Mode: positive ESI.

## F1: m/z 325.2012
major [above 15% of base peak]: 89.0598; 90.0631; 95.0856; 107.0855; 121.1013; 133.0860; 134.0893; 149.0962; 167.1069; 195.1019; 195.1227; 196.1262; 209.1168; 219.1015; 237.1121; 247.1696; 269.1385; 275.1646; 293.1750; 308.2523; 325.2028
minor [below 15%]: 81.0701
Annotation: Likely formula C18H28O5 ([M+H]+, ion C18H29O5+). Eluted at 9.6 min.
Peak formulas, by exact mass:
  81.0701 = C6H9+
  95.0856 = C7H11+
  107.0855 = C8H11+
  121.1013 = C9H13+
  149.0962 = C10H13O+
  167.1069 = C10H15O2+
  195.1019 = C11H15O3+
  195.1227 = C8H19O5+
  209.1168 = C12H17O3+
  237.1121 = C13H17O4+ (C5H12O lost)
  247.1696 = C16H23O2+ (C2H6O3 lost)
  269.1385 = C14H21O5+ (C4H8 lost)
  275.1646 = C17H23O3+ (CH6O2 lost)
  293.1750 = C17H25O4+ (CH4O lost)
  325.2028 = C18H29O5+ (precursor)

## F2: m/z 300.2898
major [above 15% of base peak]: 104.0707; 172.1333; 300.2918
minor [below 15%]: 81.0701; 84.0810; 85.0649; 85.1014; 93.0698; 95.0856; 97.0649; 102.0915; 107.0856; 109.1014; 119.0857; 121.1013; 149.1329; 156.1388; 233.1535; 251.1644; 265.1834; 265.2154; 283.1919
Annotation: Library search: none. Ranked ion formulas (unconfirmed): C18H38NO2+ 0.68. Assuming C18H38NO2+: peaks explained: 172.1333 C9H18NO2+, 156.1388 C9H18NO+, 149.1329 C11H17+, 121.1013 C9H13+, 119.0857 C9H11+, 109.1014 C8H13+, 107.0856 C8H11+, 104.0707 C4H10NO2+, 102.0915 C5H12NO+, 97.0649 C6H9O+, 95.0856 C7H11+, 93.0698 C7H9+, 85.1014 C6H13+, 85.0649 C5H9O+, 84.0810 C5H10N+, 81.0701 C6H9+. Eluted at 9.9 min.

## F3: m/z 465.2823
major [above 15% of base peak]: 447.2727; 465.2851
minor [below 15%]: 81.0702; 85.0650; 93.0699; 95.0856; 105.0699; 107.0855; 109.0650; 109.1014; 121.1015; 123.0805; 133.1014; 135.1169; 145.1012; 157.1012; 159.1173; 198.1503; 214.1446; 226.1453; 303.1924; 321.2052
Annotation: Likely formula C24H42O7 ([M+Na]+, ion C24H42NaO7+). This scan alone may not settle the call. Eluted at 9.8 min.
Peak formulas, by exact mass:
  81.0702 = C6H9+
  85.0650 = C5H9O+
  93.0699 = C7H9+
  95.0856 = C7H11+
  105.0699 = C8H9+
  107.0855 = C8H11+
  109.0650 = C7H9O+
  109.1014 = C8H13+
  121.1015 = C9H13+
  123.0805 = C8H11O+
  133.1014 = C10H13+
  135.1169 = C10H15+
  145.1012 = C11H13+
  157.1012 = C12H13+
  159.1173 = C12H15+
  303.1924 = C17H28NaO3+
  447.2727 = C24H40NaO6+ (H2O lost)
  465.2851 = C24H42NaO7+ (precursor)

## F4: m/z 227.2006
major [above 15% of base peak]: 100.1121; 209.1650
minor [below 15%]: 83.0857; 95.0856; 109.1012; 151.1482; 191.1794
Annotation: Composition C14H27O2+; not identified further. This scan alone may not settle the call. Some main peaks are unassigned, so the spectrum may be mixed. Eluted at 9.8 min.

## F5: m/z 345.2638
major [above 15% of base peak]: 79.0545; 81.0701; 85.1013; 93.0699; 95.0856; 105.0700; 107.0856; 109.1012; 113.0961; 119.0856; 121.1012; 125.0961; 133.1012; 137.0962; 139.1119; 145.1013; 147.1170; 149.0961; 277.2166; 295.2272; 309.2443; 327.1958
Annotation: A weak lead: FA 18:1;O3 methyl ester, C19H36O5, [M+H]+. Eluted at 9.7 min.
Peak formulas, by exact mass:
  79.0545 = C6H7+
  81.0701 = C6H9+
  85.1013 = C6H13+
  93.0699 = C7H9+
  95.0856 = C7H11+
  105.0700 = C8H9+
  107.0856 = C8H11+
  109.1012 = C8H13+
  113.0961 = C7H13O+
  119.0856 = C9H11+
  121.1012 = C9H13+
  125.0961 = C8H13O+
  133.1012 = C10H13+
  137.0962 = C9H13O+
  139.1119 = C9H15O+
  145.1013 = C11H13+
  147.1170 = C11H15+
  149.0961 = C10H13O+
  277.2166 = C18H29O2+ (CH8O3 lost)
  295.2272 = C18H31O3+ (CH6O2 lost)

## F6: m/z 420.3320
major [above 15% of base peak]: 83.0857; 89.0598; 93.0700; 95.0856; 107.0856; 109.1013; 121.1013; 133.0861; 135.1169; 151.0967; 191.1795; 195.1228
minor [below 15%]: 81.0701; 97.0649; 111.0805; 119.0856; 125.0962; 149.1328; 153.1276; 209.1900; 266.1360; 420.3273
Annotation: Likely formula C22H42O6 ([M+NH4]+, ion C22H46NO6+). Eluted at 9.8 min.
Peak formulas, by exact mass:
  81.0701 = C6H9+
  83.0857 = C6H11+
  93.0700 = C7H9+
  95.0856 = C7H11+
  97.0649 = C6H9O+
  107.0856 = C8H11+
  109.1013 = C8H13+
  111.0805 = C7H11O+
  119.0856 = C9H11+
  121.1013 = C9H13+
  125.0962 = C8H13O+
  135.1169 = C10H15+
  149.1328 = C11H17+
  151.0967 = C6H15O4+
  153.1276 = C10H17O+
  191.1795 = C14H23+
  195.1228 = C8H19O5+
  209.1900 = C14H25O+
  420.3273 = C22H46NO6+ (precursor)

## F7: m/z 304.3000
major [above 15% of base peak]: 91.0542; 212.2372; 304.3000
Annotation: Benzododecinium, CCCCCCCCCCCC[N+](C)(C)Cc1ccccc1 or a close isomer (C21H38N, [M]+). Class: Benzene and substituted derivatives. Eluted at 9.8 min.
Possible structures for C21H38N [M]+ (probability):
  Benzododecinium, CCCCCCCCCCCC[N+](C)(C)Cc1ccccc1, p=97%
  other, p=3%
Peak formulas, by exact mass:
  91.0542 = C7H7+
  212.2372 = C14H30N+ (C7H8 lost)
  304.3000 = C21H38N+ (precursor)

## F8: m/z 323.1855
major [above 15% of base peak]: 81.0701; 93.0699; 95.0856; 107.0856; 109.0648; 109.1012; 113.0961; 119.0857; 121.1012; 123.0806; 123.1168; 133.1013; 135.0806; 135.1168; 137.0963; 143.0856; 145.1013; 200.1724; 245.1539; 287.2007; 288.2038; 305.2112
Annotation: Composition C18H27O5+; not identified further. This scan alone may not settle the call. Eluted at 9.9 min.
Peak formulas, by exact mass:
  81.0701 = C6H9+
  93.0699 = C7H9+
  95.0856 = C7H11+
  107.0856 = C8H11+
  109.0648 = C7H9O+
  109.1012 = C8H13+
  113.0961 = C7H13O+
  119.0857 = C9H11+
  121.1012 = C9H13+
  123.0806 = C8H11O+
  123.1168 = C9H15+
  133.1013 = C10H13+
  135.0806 = C9H11O+
  135.1168 = C10H15+
  137.0963 = C9H13O+
  143.0856 = C11H11+
  145.1013 = C11H13+
  245.1539 = C16H21O2+ (C2H6O3 lost)

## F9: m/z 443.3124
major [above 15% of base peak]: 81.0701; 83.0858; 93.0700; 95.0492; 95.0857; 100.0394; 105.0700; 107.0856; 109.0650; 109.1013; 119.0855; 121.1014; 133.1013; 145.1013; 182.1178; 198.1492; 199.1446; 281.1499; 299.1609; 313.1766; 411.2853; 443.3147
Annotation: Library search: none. Ranked ion formulas (unconfirmed): C23H43N2O6+ 0.16. Mass differences fit CH4O to 411.2853. Low-mass fragments fit 145.1013 C11H13+, 133.1013 C10H13+, 121.1014 C9H13+, 119.0855 C9H11+, 109.1013 C8H13+, 109.0650 C7H9O+, 107.0856 C8H11+, 105.0700 C8H9+, 100.0394 C4H6NO2+, 95.0857 C7H11+, 95.0492 C6H7O+, 93.0700 C7H9+, 83.0858 C6H11+, 81.0701 C6H9+. Eluted at 9.8 min.

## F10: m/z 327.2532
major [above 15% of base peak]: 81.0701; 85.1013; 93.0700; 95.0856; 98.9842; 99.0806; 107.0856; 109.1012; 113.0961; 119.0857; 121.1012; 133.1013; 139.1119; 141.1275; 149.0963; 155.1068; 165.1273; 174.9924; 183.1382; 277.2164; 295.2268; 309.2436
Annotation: Likely formula C19H34O4 ([M+H]+, ion C19H35O4+). Class: Fatty Acyls. Eluted at 9.7 min.
Peak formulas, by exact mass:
  81.0701 = C6H9+
  85.1013 = C6H13+
  93.0700 = C7H9+
  95.0856 = C7H11+
  99.0806 = C6H11O+
  107.0856 = C8H11+
  109.1012 = C8H13+
  113.0961 = C7H13O+
  119.0857 = C9H11+
  121.1012 = C9H13+
  133.1013 = C10H13+
  139.1119 = C9H15O+
  141.1275 = C9H17O+
  149.0963 = C10H13O+
  155.1068 = C9H15O2+
  165.1273 = C11H17O+
  183.1382 = C11H19O2+
  277.2164 = C18H29O2+ (CH6O2 lost)
  295.2268 = C18H31O3+ (CH4O lost)
  309.2436 = C19H33O3+ (H2O lost)

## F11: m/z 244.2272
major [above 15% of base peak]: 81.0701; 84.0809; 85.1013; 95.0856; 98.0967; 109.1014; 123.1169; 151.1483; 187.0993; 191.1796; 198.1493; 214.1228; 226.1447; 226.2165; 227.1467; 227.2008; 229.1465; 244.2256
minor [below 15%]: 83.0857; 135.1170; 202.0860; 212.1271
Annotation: [M+H]+ of C14H29NO2; a weak lead is N-lauroylethanolamine, CCCCCCCCCCCC(=O)NCCO or something close to it. Eluted at 9.9 min.
Possible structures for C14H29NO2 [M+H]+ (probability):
  N-lauroylethanolamine, CCCCCCCCCCCC(=O)NCCO, p=21%
  other, p=79%
Peak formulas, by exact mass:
  81.0701 = C6H9+
  83.0857 = C6H11+
  84.0809 = C5H10N+
  85.1013 = C6H13+
  95.0856 = C7H11+
  98.0967 = C6H12N+
  109.1014 = C8H13+
  123.1169 = C9H15+
  151.1483 = C11H19+ (C3H11NO2 lost)
  191.1796 = C14H23+ (2 H2O + NH3 lost)
  226.2165 = C14H28NO+ (H2O lost)
  227.2008 = C14H27O2+ (NH3 lost)
  244.2256 = C14H30NO2+ (precursor)

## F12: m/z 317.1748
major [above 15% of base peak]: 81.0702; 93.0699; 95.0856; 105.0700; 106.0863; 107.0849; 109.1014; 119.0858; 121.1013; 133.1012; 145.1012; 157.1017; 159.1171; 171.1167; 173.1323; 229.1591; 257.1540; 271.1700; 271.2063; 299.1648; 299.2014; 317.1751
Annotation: Composition C19H25O4+; not identified further. Eluted at 9.6 min.
Peak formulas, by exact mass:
  81.0702 = C6H9+
  93.0699 = C7H9+
  95.0856 = C7H11+
  105.0700 = C8H9+
  107.0849 = C8H11+
  109.1014 = C8H13+
  119.0858 = C9H11+
  121.1013 = C9H13+
  133.1012 = C10H13+
  145.1012 = C11H13+
  157.1017 = C12H13+
  159.1171 = C12H15+
  171.1167 = C13H15+
  173.1323 = C13H17+
  229.1591 = C16H21O+ (C3H4O3 lost)
  257.1540 = C17H21O2+ (C2H4O2 lost)
  271.1700 = C18H23O2+ (CH2O2 lost)
  299.1648 = C19H23O3+ (H2O lost)
  317.1751 = C19H25O4+ (precursor)

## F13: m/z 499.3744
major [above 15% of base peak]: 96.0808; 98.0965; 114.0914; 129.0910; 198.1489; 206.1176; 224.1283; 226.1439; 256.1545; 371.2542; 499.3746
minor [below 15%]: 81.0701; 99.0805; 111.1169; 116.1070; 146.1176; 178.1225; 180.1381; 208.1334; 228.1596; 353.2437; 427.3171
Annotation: Likely formula C27H50N2O6 ([M+H]+, ion C27H51N2O6+). Eluted at 9.9 min.
Peak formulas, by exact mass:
  81.0701 = C6H9+
  96.0808 = C6H10N+
  98.0965 = C6H12N+
  99.0805 = C6H11O+
  111.1169 = C8H15+
  114.0914 = C6H12NO+
  116.1070 = C6H14NO+
  129.0910 = C7H13O2+
  146.1176 = C7H16NO2+
  178.1225 = C11H16NO+
  180.1381 = C11H18NO+
  198.1489 = C11H20NO2+
  206.1176 = C12H16NO2+
  224.1283 = C12H18NO3+
  226.1439 = C12H20NO3+
  228.1596 = C12H22NO3+
  256.1545 = C13H22NO4+
  353.2437 = C19H33N2O4+
  371.2542 = C19H35N2O5+
  427.3171 = C23H43N2O5+ (C4H8O lost)
  499.3746 = C27H51N2O6+ (precursor)

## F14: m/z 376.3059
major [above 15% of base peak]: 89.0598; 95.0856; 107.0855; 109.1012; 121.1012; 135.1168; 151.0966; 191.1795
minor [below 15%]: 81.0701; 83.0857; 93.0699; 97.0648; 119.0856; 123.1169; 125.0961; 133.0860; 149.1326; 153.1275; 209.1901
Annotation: Likely formula C20H38O5 ([M+NH4]+, ion C20H42NO5+). Eluted at 9.8 min.
Peak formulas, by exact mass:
  83.0857 = C6H11+
  93.0699 = C7H9+
  95.0856 = C7H11+
  97.0648 = C6H9O+
  107.0855 = C8H11+
  109.1012 = C8H13+
  119.0856 = C9H11+
  121.1012 = C9H13+
  125.0961 = C8H13O+
  135.1168 = C10H15+
  149.1326 = C11H17+
  151.0966 = C6H15O4+
  153.1275 = C10H17O+
  191.1795 = C14H23+

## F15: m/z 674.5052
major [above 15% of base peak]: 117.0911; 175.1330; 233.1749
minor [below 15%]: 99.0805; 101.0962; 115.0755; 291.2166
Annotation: [M+NH4]+ of C33H68O12, probably PPG (11), CC(O)COC(C)COC(C)COC(C)COC(C)COC(C)COC(C)COC(C)COC(C)COC(C)COC(C)CO. Class: Organooxygen compounds. Eluted at 9.6 min.
Possible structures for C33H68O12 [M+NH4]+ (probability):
  PPG (11), CC(O)COC(C)COC(C)COC(C)COC(C)COC(C)COC(C)COC(C)COC(C)COC(C)COC(C)CO, p=71%
  other, p=29%
Peak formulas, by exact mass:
  99.0805 = C6H11O+
  115.0755 = C6H11O2+
  117.0911 = C6H13O2+
  175.1330 = C9H19O3+
  233.1749 = C12H25O4+

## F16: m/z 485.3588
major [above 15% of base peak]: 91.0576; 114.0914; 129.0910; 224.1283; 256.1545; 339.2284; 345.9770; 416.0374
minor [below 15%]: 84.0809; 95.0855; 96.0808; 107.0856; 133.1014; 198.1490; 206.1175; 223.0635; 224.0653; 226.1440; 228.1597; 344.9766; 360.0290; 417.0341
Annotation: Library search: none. Ranked ion formulas (unconfirmed): C26H49N2O6+ 0.38. Low-mass fragments fit 129.0910 C7H13O2+, 114.0914 C6H12NO+, 96.0808 C6H10N+, 84.0809 C5H10N+. Eluted at 9.6 min.

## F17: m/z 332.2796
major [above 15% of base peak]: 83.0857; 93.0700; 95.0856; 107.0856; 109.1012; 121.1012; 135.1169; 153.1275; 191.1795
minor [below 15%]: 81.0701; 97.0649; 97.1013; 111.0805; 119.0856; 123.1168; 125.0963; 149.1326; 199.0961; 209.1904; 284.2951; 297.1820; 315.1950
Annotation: Likely formula C18H34O4 ([M+NH4]+, ion C18H38NO4+). Eluted at 9.8 min.
Possible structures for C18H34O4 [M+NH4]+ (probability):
  CC(C)CC(C)(C#CC(C)(CC(C)C)OCCO)OCCO, p=29%
  other, p=71%
Peak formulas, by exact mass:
  81.0701 = C6H9+
  83.0857 = C6H11+
  93.0700 = C7H9+
  95.0856 = C7H11+
  97.0649 = C6H9O+
  97.1013 = C7H13+
  107.0856 = C8H11+
  109.1012 = C8H13+
  111.0805 = C7H11O+
  119.0856 = C9H11+
  121.1012 = C9H13+
  123.1168 = C9H15+
  125.0963 = C8H13O+
  135.1169 = C10H15+
  149.1326 = C11H17+
  153.1275 = C10H17O+

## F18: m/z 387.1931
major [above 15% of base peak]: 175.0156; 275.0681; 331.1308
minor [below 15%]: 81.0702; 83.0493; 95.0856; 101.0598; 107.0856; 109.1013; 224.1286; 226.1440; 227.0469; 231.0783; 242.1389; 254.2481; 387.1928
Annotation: Likely formula C21H26N2O5 ([M+H]+, ion C21H27N2O5+). Eluted at 9.7 min.

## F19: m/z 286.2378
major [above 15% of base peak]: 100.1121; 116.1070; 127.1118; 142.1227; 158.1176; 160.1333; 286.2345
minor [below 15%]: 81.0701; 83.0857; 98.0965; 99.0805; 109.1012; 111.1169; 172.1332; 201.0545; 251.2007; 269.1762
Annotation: Composition C16H32NO3+; not identified further. This scan alone may not settle the call. Eluted at 9.6 min.
Peak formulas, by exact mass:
  81.0701 = C6H9+
  83.0857 = C6H11+
  99.0805 = C6H11O+
  111.1169 = C8H15+
  127.1118 = C8H15O+
  158.1176 = C8H16NO2+
  160.1333 = C8H18NO2+
  251.2007 = C16H27O2+ (H2O + NH3 lost)
  286.2345 = C16H32NO3+ (precursor)

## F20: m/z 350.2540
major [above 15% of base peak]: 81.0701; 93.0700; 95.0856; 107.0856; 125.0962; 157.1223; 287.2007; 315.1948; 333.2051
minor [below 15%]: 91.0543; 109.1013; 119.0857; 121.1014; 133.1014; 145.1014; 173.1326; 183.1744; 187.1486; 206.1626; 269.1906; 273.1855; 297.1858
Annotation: Tentative composition C17H36NO6+. Another ion of the same compound would help confirm this. Eluted at 9.7 min.
Peak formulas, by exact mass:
  81.0701 = C6H9+
  91.0543 = C7H7+
  93.0700 = C7H9+
  95.0856 = C7H11+
  107.0856 = C8H11+
  109.1013 = C8H13+
  119.0857 = C9H11+
  121.1014 = C9H13+
  125.0962 = C8H13O+
  133.1014 = C10H13+
  145.1014 = C11H13+
  157.1223 = C9H17O2+
  173.1326 = C13H17+
  183.1744 = C12H23O+
  187.1486 = C14H19+

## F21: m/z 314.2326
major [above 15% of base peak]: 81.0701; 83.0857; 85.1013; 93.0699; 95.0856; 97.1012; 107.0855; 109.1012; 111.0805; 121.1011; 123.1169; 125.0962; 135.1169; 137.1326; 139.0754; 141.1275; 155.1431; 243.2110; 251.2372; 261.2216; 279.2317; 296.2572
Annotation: Likely formula C17H28O4 ([M+NH4]+, ion C17H32NO4+). Eluted at 9.9 min.
Peak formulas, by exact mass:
  81.0701 = C6H9+
  83.0857 = C6H11+
  85.1013 = C6H13+
  93.0699 = C7H9+
  95.0856 = C7H11+
  97.1012 = C7H13+
  107.0855 = C8H11+
  109.1012 = C8H13+
  111.0805 = C7H11O+
  121.1011 = C9H13+
  123.1169 = C9H15+
  125.0962 = C8H13O+
  135.1169 = C10H15+
  137.1326 = C10H17+
  139.0754 = C8H11O2+
  141.1275 = C9H17O+
  155.1431 = C10H19O+

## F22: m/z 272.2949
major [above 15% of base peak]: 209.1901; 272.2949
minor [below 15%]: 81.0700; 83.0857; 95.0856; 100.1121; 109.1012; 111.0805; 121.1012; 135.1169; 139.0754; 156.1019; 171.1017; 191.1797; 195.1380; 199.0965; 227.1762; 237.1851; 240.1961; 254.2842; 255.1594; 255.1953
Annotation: Composition C17H38NO+; not identified further. This scan alone may not settle the call. Eluted at 9.8 min.

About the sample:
Source given for the study: environmental samples
Instrument: Q Exactive
Study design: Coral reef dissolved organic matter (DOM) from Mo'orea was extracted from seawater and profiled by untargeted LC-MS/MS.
Method: Q Exactive LC-MS/MS, PPL extract
Material: seawater DOM (PPL extract)
Setting: coral reef, Mo'orea
Project: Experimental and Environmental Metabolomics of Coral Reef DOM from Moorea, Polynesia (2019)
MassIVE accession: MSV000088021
